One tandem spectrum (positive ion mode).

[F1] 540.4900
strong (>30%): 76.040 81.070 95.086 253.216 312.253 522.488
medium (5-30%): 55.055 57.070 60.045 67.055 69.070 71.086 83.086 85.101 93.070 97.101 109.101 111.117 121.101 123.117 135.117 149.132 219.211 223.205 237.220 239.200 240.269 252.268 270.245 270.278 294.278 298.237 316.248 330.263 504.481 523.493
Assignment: By mass alone: 149.132 C11H17+, 135.117 C10H15+, 123.117 C9H15+, 111.117 C8H15+, 109.101 C8H13+, 97.101 C7H13+, 95.086 C7H11+, 93.070 C7H9+, 85.101 C6H13+, 83.086 C6H11+, 81.070 C6H9+, 76.040 C2H6NO2+, 71.086 C5H11+, 69.070 C5H9+, 67.055 C5H7+, 60.045 C2H6NO+, 57.070 C4H9+, 55.055 C4H7+. Observed at 6.8 min.

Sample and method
Species: Homo sapiens
Acquired on: Q Exactive
Preparation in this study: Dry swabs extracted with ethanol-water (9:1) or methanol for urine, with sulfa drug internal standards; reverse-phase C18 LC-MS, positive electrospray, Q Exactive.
Material: feces
Method: C18 positive ESI, Q Exactive
Extract: ethanol-water (9:1)
Clinical group: healthy
Data set: Amerindians UrbanizationGradient
Accession: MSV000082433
